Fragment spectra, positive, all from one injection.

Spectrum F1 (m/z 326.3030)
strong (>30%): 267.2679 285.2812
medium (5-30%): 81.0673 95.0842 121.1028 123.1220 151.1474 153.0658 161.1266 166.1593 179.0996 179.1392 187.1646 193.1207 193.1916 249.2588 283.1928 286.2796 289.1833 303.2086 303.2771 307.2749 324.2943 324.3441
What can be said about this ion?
Tentative composition C20H40NO2+. It comes off at 8.3 min.

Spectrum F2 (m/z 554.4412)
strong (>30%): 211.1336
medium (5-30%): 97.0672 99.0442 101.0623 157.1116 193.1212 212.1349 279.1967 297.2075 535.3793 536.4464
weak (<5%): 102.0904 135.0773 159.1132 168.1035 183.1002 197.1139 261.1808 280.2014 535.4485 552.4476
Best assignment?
Tentative composition C32H60NO6+. Estimated probability 0.79. It comes off at 8.9 min.
Annotated peaks: 99.0442 C5H7O2+ | 193.1212 C12H17O2+ | 211.1336 C12H19O3+ | 279.1967 C17H27O3+ | 297.2075 C17H29O4+

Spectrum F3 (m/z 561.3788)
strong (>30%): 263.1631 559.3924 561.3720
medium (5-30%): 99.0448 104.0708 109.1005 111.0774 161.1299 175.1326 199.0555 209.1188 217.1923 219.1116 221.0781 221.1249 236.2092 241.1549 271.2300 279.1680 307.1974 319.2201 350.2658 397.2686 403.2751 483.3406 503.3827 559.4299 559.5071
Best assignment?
Low-mass fragments fit 104.0708 C4H10NO2+, 99.0448 C5H7O2+. No confident formula. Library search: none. It comes off at 8.2 min.

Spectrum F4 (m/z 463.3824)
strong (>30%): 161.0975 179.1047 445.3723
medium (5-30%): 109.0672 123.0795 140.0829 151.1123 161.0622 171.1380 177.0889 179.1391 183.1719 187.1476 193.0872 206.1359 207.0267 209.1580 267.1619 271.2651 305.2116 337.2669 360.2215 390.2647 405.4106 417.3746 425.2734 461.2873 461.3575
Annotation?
Losses from the precursor: H2O to 445.3723, CH2O2 to 417.3746. Low-mass fragments fit 151.1123 C10H15O+. No confident formula. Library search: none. It comes off at 9.0 min.

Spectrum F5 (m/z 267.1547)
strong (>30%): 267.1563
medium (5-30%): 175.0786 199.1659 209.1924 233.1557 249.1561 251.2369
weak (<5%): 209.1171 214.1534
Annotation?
Tentative composition C13H24NaO4+. A better scan would help confirm this. It comes off at 7.6 min.

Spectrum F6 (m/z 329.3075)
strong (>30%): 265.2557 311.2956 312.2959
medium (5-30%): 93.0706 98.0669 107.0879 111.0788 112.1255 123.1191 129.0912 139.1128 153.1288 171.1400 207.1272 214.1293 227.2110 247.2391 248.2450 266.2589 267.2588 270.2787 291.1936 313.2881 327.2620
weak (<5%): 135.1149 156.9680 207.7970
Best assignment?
Losses from the precursor: H2O to 311.2956. Low-mass fragments fit 93.0706 C7H9+. No confident formula. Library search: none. It comes off at 7.9 min.

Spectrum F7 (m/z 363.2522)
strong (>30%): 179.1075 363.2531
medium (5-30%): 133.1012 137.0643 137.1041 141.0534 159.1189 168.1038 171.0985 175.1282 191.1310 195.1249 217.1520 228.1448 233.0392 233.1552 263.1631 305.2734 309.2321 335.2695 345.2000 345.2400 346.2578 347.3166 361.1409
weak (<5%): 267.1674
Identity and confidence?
The ion is C22H35O4+. It comes off at 9.4 min.

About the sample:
Instrument: maXis
Sample: run type: blank
Title: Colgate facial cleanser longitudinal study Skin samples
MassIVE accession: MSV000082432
